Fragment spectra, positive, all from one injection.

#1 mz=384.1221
69.0448 : 19 C3H5N2+, 70.0651 : 27 C4H8N+, 84.0807 : 38 C5H10N+, 87.0264 : 20 C4H7S+, 107.0491 : 64 C7H7O+, 114.0372 : 55 C5H8NS+, 116.0707 : 14 C5H10NO2+, 134.0602 : 12 C8H8NO+, 160.0427 : 67 C6H10NO2S+, 183.0583 : 13 C8H11N2OS+, 189.0690 : 97, 191.0815 : 14 C10H11N2O2+, 323.1057 : 100 C15H19N2O4S+ (CH3NO2 lost), 367.0939 : 23 C16H19N2O6S+ (NH3 lost)
Interpretation: Ion C16H22N3O6S+, likely [M+H]+ of C16H21N3O6S; structure open. Likely class: Carboxylic acids and derivatives. Observed at 2.2 min.
Chance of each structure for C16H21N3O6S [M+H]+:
- amoxicilloic acid, CC1(C)SC(C(NC(=O)C(N)c2ccc(O)cc2)C(=O)O)NC1C(=O)O 0.50
- CC(C)(S)C(N=CC(NC(=O)C(N)c1ccc(O)cc1)C(=O)O)C(=O)O 0.04
- something else 0.46

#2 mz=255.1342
70.0651 : 18 C4H8N+, 84.0808 : 60 C5H10N+, 94.0651 : 9 C6H8N+, 95.0490 : 9 C6H7O+, 105.0335 : 100 C7H5O+, 126.0552 : 9 C6H8NO2+, 130.0865 : 9 C6H12NO2+, 148.1120 : 45 C10H14N+, 175.1229 : 48 C11H15N2+ (CH4O4 lost), 177.0543 : 13 C10H9O3+ (C2H10N2O lost), 194.0723 : 9, 209.0958 : 83, 237.1233 : 13 C12H17N2O3+ (H2O lost), 255.1339 : 40 precursor
Interpretation: Ion C12H19N2O4+, likely [M+H]+ of C12H18N2O4; structure open. Observed at 2.3 min.

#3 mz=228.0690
61.0108 : 20 C2H5S+, 70.0651 : 5 C4H8N+, 84.0445 : 15 C4H6NO+, 85.0285 : 5 C4H5O2+, 87.0264 : 35 C4H7S+, 96.0444 : 8 C5H6NO+, 133.0318 : 100 C5H9O2S+ (C5H5NO lost), 138.0551 : 6 C7H8NO2+ (C3H6OS lost), 139.0391 : 25 C7H7O3+ (C3H7NS lost), 154.0500 : 11 C7H8NO3+ (C3H6S lost), 182.0449 : 11, 200.0549 : 4, 211.1079 : 5, 228.0693 : 19 precursor
Interpretation: Tentative composition C10H14NO3S+. Observed at 2.3 min.
Chance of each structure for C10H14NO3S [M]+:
- CSCCC(C(=O)O)[n+]1cccc(O)c1 (in silico) 0.21
- something else 0.79

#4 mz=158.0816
55.9347 : 18, 70.0652 : 100 C4H8N+ pyrrolinium (proline/pyrrolidine immonium), 72.9372 : 6, 90.9480 : 5, 107.9506 : 4, 112.0758 : 54 C6H10NO+ (CH2O2 lost), 116.0708 : 23 C5H10NO2+ (C2H2O lost), 128.0712 : 5 C6H10NO2+ (CH2O lost), 128.9509 : 12, 135.9460 : 6, 140.0707 : 9 C7H10NO2+ (H2O lost), 146.9614 : 9, 153.9562 : 6, 158.0817 : 13 precursor
Interpretation: [M+H]+ of C7H11NO3, probably N-acetylproline, CC(=O)N1CCCC1C(=O)O. Observed at 2.3 min.
Chance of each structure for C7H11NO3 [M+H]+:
- N-acetylproline, CC(=O)N1CCCC1C(=O)O 0.84
- something else 0.16

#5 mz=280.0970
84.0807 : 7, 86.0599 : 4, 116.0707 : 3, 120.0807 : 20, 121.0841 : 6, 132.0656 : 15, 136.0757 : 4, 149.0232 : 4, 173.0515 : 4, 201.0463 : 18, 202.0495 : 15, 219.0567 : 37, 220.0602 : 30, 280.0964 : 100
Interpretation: Reads as calcium adduct ion (CaC11H18N3O3+). Observed at 2.2 min.

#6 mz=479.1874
70.0652 : 3, 81.0335 : 3, 84.0445 : 13 C4H6NO+, 84.0808 : 4 C5H10N+, 96.0443 : 13 C5H6NO+, 97.0283 : 4, 98.0600 : 10 C5H8NO+, 109.0284 : 5 C6H5O2+, 126.0550 : 24 C6H8NO2+, 138.0550 : 100 C7H8NO2+, 144.0655 : 23 C6H10NO3+, 168.0656 : 21 C8H10NO3+, 186.0760 : 23 C8H12NO4+, 204.0867 : 52 C8H14NO5+
Interpretation: Likely (NAG)(NAM)-None, CC(=O)NC1C(OC2C(CO)OC(O)C(NC(C)=O)C2OC(C)C(=O)O)OC(CO)C(O)C1O or a close isomer (C19H32N2O13, [M+H-H2O]+). Observed at 2.3 min.
Chance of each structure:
- (NAG)(NAM)-None, CC(=O)NC1C(OC2C(CO)OC(O)C(NC(C)=O)C2OC(C)C(=O)O)OC(CO)C(O)C1O as [M+H-H2O]+ 0.48
- (NAG)(anNAM)-None, CC(=O)NC1C(OC2C3COC(O3)C(NC(C)=O)C2OC(C)C(=O)O)OC(CO)C(O)C1O as [M+H]+ 0.07
- beta-MurNAc-(1->4)-GlcpNAc, CC(=O)NC1C(O)OC(CO)C(OC2OC(CO)C(O)C(OC(C)C(=O)O)C2NC(C)=O)C1O as [M+H-H2O]+ 0.07
- CC(=O)NC1C(OC(=O)C(C)OC2C(O)C(CO)OC(O)C2NC(C)=O)OC(CO)C(O)C1O as [M+H-H2O]+ 0.03
- something else 0.35

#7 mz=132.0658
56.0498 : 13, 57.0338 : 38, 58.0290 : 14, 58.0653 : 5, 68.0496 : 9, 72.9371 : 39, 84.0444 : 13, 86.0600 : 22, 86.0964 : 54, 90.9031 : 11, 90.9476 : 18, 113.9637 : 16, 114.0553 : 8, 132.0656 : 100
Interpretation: Ion C5H10NO3+, likely [M+H]+ of C5H9NO3; structure open. Observed at 2.3 min.

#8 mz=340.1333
69.0448 : 16 C3H5N2+, 70.0652 : 14 C4H8N+, 84.0808 : 20 C5H10N+, 107.0492 : 53 C7H7O+, 114.0372 : 18 C5H8NS+, 122.0601 : 9 C7H8NO+, 128.0529 : 9 C6H10NS+, 143.0638 : 11 C6H11N2S+, 160.0426 : 22 C6H10NO2S+, 178.0730 : 22 C9H10N2O2+•, 189.0692 : 93 C7H13N2O2S+, 224.0780 : 21 C10H12N2O4+•, 229.0642 : 13 C9H13N2O3S+, 323.1060 : 100 C15H19N2O4S+ (NH3 lost)
Interpretation: [M+H]+ of C15H21N3O4S; best candidate, uncertain: CC1(C)SC(CNC(=O)C(N)c2ccc(O)cc2)NC1C(=O)O. Likely class: Carboxylic acids and derivatives. Observed at 2.3 min.
Chance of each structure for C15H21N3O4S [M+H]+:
- CC1(C)SC(CNC(=O)C(N)c2ccc(O)cc2)NC1C(=O)O 0.65
- something else 0.35

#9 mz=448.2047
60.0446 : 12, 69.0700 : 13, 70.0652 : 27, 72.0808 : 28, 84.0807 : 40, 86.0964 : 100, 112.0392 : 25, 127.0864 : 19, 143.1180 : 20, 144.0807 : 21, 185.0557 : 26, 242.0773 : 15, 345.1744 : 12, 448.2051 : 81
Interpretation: Fragments with one fitting formula: 144.0807 C10H10N+, 143.1180 C7H15N2O+, 112.0392 C5H6NO2+, 86.0964 C5H12N+, 84.0807 C5H10N+, 72.0808 C4H10N+, 70.0652 C4H8N+, 69.0700 C5H9+, 60.0446 C2H6NO+. Tentative formulas, best first: C17H30N5O9+ (100% of fragment height). Observed at 2.2 min.

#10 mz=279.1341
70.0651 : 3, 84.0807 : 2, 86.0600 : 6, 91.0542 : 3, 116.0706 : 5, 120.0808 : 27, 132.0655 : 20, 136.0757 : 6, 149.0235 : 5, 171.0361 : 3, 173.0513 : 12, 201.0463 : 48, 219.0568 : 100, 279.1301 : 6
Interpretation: Tentative composition C14H19N2O4+. Observed at 2.2 min.

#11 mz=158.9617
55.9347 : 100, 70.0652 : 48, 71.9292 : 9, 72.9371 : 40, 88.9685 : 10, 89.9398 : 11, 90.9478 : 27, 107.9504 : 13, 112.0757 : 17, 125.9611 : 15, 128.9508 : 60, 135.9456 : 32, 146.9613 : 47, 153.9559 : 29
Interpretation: Reads as iron adduct ion (FeC3H5NO3+). Observed at 2.3 min.

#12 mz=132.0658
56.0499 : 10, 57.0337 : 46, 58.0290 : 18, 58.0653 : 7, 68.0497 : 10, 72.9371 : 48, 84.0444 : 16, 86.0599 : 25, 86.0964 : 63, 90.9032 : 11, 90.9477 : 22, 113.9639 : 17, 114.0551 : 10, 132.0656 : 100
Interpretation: Ion C5H10NO3+, likely [M+H]+ of C5H9NO3; structure open. Observed at 2.3 min.

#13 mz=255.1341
70.0652 : 15 C4H8N+, 84.0808 : 51 C5H10N+, 105.0335 : 100 C7H5O+, 126.0551 : 10 C6H8NO2+, 130.0862 : 9 C6H12NO2+, 148.1121 : 36 C10H14N+, 150.0911 : 10 C9H12NO+, 175.1228 : 31 C11H15N2+ (CH4O4 lost), 177.0543 : 11 C10H9O3+ (C2H10N2O lost), 191.1182 : 7 C11H15N2O+ (CH2O2 + H2O lost), 194.0722 : 8, 209.0960 : 85, 237.1228 : 11 C12H17N2O3+ (H2O lost), 255.1340 : 42 precursor
Interpretation: Ion C12H19N2O4+, likely [M+H]+ of C12H18N2O4; structure open. Observed at 2.2 min.

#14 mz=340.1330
69.0448 : 19 C3H5N2+, 70.0652 : 13 C4H8N+, 84.0808 : 17 C5H10N+, 87.0263 : 9 C4H7S+, 107.0491 : 63 C7H7O+, 114.0372 : 16 C5H8NS+, 126.0372 : 11 C6H8NS+, 128.0526 : 9 C6H10NS+, 160.0423 : 24 C6H10NO2S+, 178.0728 : 12 C9H10N2O2+•, 189.0693 : 100 C7H13N2O2S+, 224.0778 : 10, 229.0641 : 13 C9H13N2O3S+, 323.1057 : 97 C15H19N2O4S+ (NH3 lost)
Interpretation: [M+H]+ of C15H21N3O4S; best candidate, uncertain: CC1(C)SC(CNC(=O)C(N)c2ccc(O)cc2)NC1C(=O)O. Observed at 2.2 min.
Chance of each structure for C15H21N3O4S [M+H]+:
- CC1(C)SC(CNC(=O)C(N)c2ccc(O)cc2)NC1C(=O)O 0.66
- something else 0.34

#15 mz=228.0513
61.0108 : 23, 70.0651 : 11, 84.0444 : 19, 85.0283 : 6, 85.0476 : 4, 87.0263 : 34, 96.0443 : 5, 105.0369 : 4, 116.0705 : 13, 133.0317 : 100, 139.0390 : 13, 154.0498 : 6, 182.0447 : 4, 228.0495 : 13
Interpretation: Tentative composition C9H10NO6+. A better scan would help confirm this. Much of the strong signal is not assigned to this ion. Observed at 2.2 min.

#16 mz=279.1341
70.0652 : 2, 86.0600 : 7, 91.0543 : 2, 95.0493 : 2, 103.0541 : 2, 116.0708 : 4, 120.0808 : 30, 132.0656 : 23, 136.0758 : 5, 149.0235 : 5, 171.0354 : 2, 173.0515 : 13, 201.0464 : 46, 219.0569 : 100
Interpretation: Tentative composition C14H19N2O4+. Observed at 2.3 min.

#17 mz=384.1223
69.0448 : 24 C3H5N2+, 70.0651 : 51 C4H8N+, 84.0808 : 48 C5H10N+, 86.0963 : 14 C5H12N+, 107.0493 : 56 C7H7O+, 110.0714 : 19 C5H8N3+, 114.0373 : 52 C5H8NS+, 116.0703 : 13 C5H10NO2+, 134.0597 : 13 C8H8NO+, 160.0426 : 72 C6H10NO2S+, 162.0550 : 14 C9H8NO2+, 189.0691 : 93, 323.1059 : 100 C15H19N2O4S+ (CH3NO2 lost), 367.0940 : 30 C16H19N2O6S+ (NH3 lost)
Interpretation: Ion C16H22N3O6S+, likely [M+H]+ of C16H21N3O6S; structure open. Likely class: Carboxylic acids and derivatives. Observed at 2.3 min.
Chance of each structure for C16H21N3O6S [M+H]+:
- amoxicilloic acid, CC1(C)SC(C(NC(=O)C(N)c2ccc(O)cc2)C(=O)O)NC1C(=O)O 0.50
- CC(C)(S)C(N=CC(NC(=O)C(N)c1ccc(O)cc1)C(=O)O)C(=O)O 0.04
- something else 0.46

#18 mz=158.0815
55.9346 : 13, 70.0652 : 100 C4H8N+ pyrrolinium (proline/pyrrolidine immonium), 72.9371 : 5, 90.9475 : 3, 98.0601 : 4 C5H8NO+ (C2H4O2 lost), 112.0757 : 54 C6H10NO+ (CH2O2 lost), 116.0706 : 21 C5H10NO2+ (C2H2O lost), 128.0706 : 4 C6H10NO2+ (CH2O lost), 128.9508 : 10, 135.9451 : 4, 140.0707 : 12 C7H10NO2+ (H2O lost), 146.9613 : 8, 153.9562 : 5, 158.0814 : 13 precursor
Interpretation: [M+H]+ of C7H11NO3, probably N-acetylproline, CC(=O)N1CCCC1C(=O)O. Observed at 2.2 min.
Chance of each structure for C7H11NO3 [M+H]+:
- N-acetylproline, CC(=O)N1CCCC1C(=O)O 0.84
- something else 0.16

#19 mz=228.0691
61.0108 : 19 C2H5S+, 70.0651 : 5 C4H8N+, 84.0444 : 10 C4H6NO+, 85.0284 : 6 C4H5O2+, 87.0263 : 33 C4H7S+, 96.0444 : 5 C5H6NO+, 116.0706 : 5 C5H10NO2+, 117.0742 : 4, 133.0318 : 100 C5H9O2S+ (C5H5NO lost), 138.0549 : 4, 139.0390 : 12 C7H7O3+ (C3H7NS lost), 154.0498 : 5 C7H8NO3+ (C3H6S lost), 182.0449 : 5, 228.0690 : 18 precursor
Interpretation: Tentative composition C10H14NO3S+. Observed at 2.2 min.
Chance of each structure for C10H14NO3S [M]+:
- CSCCC(C(=O)O)[n+]1cccc(O)c1 (in silico) 0.21
- something else 0.79

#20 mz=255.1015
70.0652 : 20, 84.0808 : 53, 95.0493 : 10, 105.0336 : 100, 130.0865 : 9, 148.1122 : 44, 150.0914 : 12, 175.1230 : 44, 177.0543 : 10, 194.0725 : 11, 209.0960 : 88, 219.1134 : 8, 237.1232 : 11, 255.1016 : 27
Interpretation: Precursor loses CH2O2 to 209.0960. Fragments with one fitting formula: 150.0914 C9H12NO+, 148.1122 C10H14N+, 130.0865 C6H12NO2+, 95.0493 C6H7O+, 84.0808 C5H10N+, 70.0652 C4H8N+. Observed at 2.3 min.

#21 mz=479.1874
70.0652 : 5 C4H8N+, 84.0444 : 14 C4H6NO+, 84.0808 : 6 C5H10N+, 96.0445 : 12 C5H6NO+, 98.0601 : 8 C5H8NO+, 109.0285 : 5 C6H5O2+, 126.0550 : 28 C6H8NO2+, 127.0388 : 4, 138.0550 : 100 C7H8NO2+, 144.0658 : 23 C6H10NO3+, 168.0655 : 20 C8H10NO3+, 186.0762 : 24 C8H12NO4+, 204.0867 : 58 C8H14NO5+, 276.1076 : 4
Interpretation: Likely (NAG)(NAM)-None, CC(=O)NC1C(OC2C(CO)OC(O)C(NC(C)=O)C2OC(C)C(=O)O)OC(CO)C(O)C1O or a close isomer (C19H32N2O13, [M+H-H2O]+). Likely class: Organooxygen compounds. Observed at 2.3 min.
Chance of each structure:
- (NAG)(NAM)-None, CC(=O)NC1C(OC2C(CO)OC(O)C(NC(C)=O)C2OC(C)C(=O)O)OC(CO)C(O)C1O as [M+H-H2O]+ 0.48
- (NAG)(anNAM)-None, CC(=O)NC1C(OC2C3COC(O3)C(NC(C)=O)C2OC(C)C(=O)O)OC(CO)C(O)C1O as [M+H]+ 0.07
- beta-MurNAc-(1->4)-GlcpNAc, CC(=O)NC1C(O)OC(CO)C(OC2OC(CO)C(O)C(OC(C)C(=O)O)C2NC(C)=O)C1O as [M+H-H2O]+ 0.07
- CC(=O)NC1C(OC(=O)C(C)OC2C(O)C(CO)OC(O)C2NC(C)=O)OC(CO)C(O)C1O as [M+H-H2O]+ 0.03
- something else 0.35

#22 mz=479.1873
70.0652 : 5 C4H8N+, 81.0334 : 4 C5H5O+, 84.0444 : 14 C4H6NO+, 84.0808 : 7 C5H10N+, 96.0443 : 14 C5H6NO+, 97.0286 : 4 C5H5O2+, 98.0601 : 10 C5H8NO+, 109.0286 : 4, 126.0550 : 31 C6H8NO2+, 138.0550 : 100 C7H8NO2+, 144.0656 : 27 C6H10NO3+, 168.0657 : 23 C8H10NO3+, 186.0760 : 27 C8H12NO4+, 204.0867 : 54 C8H14NO5+
Interpretation: Likely (NAG)(NAM)-None, CC(=O)NC1C(OC2C(CO)OC(O)C(NC(C)=O)C2OC(C)C(=O)O)OC(CO)C(O)C1O or a close isomer (C19H32N2O13, [M+H-H2O]+). Likely class: Organooxygen compounds. Observed at 2.2 min.
Chance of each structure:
- (NAG)(NAM)-None, CC(=O)NC1C(OC2C(CO)OC(O)C(NC(C)=O)C2OC(C)C(=O)O)OC(CO)C(O)C1O as [M+H-H2O]+ 0.48
- (NAG)(anNAM)-None, CC(=O)NC1C(OC2C3COC(O3)C(NC(C)=O)C2OC(C)C(=O)O)OC(CO)C(O)C1O as [M+H]+ 0.07
- beta-MurNAc-(1->4)-GlcpNAc, CC(=O)NC1C(O)OC(CO)C(OC2OC(CO)C(O)C(OC(C)C(=O)O)C2NC(C)=O)C1O as [M+H-H2O]+ 0.07
- CC(=O)NC1C(OC(=O)C(C)OC2C(O)C(CO)OC(O)C2NC(C)=O)OC(CO)C(O)C1O as [M+H-H2O]+ 0.03
- something else 0.35

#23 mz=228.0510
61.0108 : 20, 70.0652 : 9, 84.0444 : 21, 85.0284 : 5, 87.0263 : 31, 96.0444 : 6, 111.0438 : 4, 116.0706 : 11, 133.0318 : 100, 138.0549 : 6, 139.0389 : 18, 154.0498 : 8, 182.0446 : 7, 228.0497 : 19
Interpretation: Tentative composition C9H10NO6+. A better scan would help confirm this. Much of the strong signal is not assigned to this ion. Observed at 2.2 min.

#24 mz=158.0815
55.9347 : 11, 70.0652 : 100 C4H8N+ pyrrolinium (proline/pyrrolidine immonium), 72.9371 : 5, 90.9477 : 3, 98.0601 : 4, 112.0757 : 52 C6H10NO+ (CH2O2 lost), 116.0707 : 24 C5H10NO2+ (C2H2O lost), 128.0707 : 3, 128.9508 : 7, 135.9456 : 3, 140.0706 : 12 C7H10NO2+ (H2O lost), 146.9613 : 5, 153.9559 : 2, 158.0813 : 10 precursor
Interpretation: [M+H]+ of C7H11NO3, probably N-acetylproline, CC(=O)N1CCCC1C(=O)O. Likely class: Carboxylic acids and derivatives. Observed at 2.2 min.
Chance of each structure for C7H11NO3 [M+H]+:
- N-acetylproline, CC(=O)N1CCCC1C(=O)O 0.84
- something else 0.16

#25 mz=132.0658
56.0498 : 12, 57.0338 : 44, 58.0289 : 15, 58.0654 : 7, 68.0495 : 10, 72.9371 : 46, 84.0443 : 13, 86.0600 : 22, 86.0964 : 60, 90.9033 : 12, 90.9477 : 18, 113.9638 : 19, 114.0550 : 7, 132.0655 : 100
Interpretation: Ion C5H10NO3+, likely [M+H]+ of C5H9NO3; structure open. Observed at 2.2 min.

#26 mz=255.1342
70.0652 : 24 C4H8N+, 84.0808 : 56 C5H10N+, 105.0335 : 100 C7H5O+, 112.0392 : 9 C5H6NO2+, 126.0550 : 9 C6H8NO2+, 130.0865 : 9 C6H12NO2+, 148.1121 : 57 C10H14N+, 150.0912 : 11 C9H12NO+, 158.0965 : 10 C11H12N+ (CH7NO4 lost), 175.1229 : 64 C11H15N2+ (CH4O4 lost), 177.0546 : 11 C10H9O3+ (C2H10N2O lost), 209.0958 : 90, 237.1233 : 15 C12H17N2O3+ (H2O lost), 255.1339 : 41 precursor
Interpretation: Ion C12H19N2O4+, likely [M+H]+ of C12H18N2O4; structure open. Observed at 2.3 min.

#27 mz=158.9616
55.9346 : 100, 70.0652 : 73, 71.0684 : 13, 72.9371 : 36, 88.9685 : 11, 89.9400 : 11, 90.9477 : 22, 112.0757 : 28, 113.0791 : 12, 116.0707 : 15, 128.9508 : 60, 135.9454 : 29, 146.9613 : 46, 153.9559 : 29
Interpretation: Reads as iron adduct ion (FeC3H5NO3+). Observed at 2.2 min.

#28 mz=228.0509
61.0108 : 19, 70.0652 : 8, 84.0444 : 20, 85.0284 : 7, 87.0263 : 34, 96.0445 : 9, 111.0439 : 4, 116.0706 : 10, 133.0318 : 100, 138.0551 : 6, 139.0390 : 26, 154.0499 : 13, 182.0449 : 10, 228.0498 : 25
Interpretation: Tentative composition C9H10NO6+. A better scan would help confirm this. Much of the strong signal is not assigned to this ion. Observed at 2.3 min.

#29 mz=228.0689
61.0108 : 18 C2H5S+, 70.0652 : 3, 84.0444 : 13 C4H6NO+, 85.0284 : 6 C4H5O2+, 87.0263 : 31 C4H7S+, 96.0443 : 5 C5H6NO+, 116.0706 : 4, 133.0318 : 100 C5H9O2S+ (C5H5NO lost), 138.0550 : 5 C7H8NO2+ (C3H6OS lost), 139.0390 : 19 C7H7O3+ (C3H7NS lost), 154.0499 : 9 C7H8NO3+ (C3H6S lost), 182.0449 : 7, 200.0551 : 3, 228.0692 : 17 precursor
Interpretation: Tentative composition C10H14NO3S+. Observed at 2.2 min.
Chance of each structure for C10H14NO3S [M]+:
- CSCCC(C(=O)O)[n+]1cccc(O)c1 (in silico) 0.21
- something else 0.79

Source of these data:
Source: Mus musculus
MS platform: Q Exactive
Run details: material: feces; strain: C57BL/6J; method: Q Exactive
Study: Hyperglycemic Gut Antibiotic Resilience
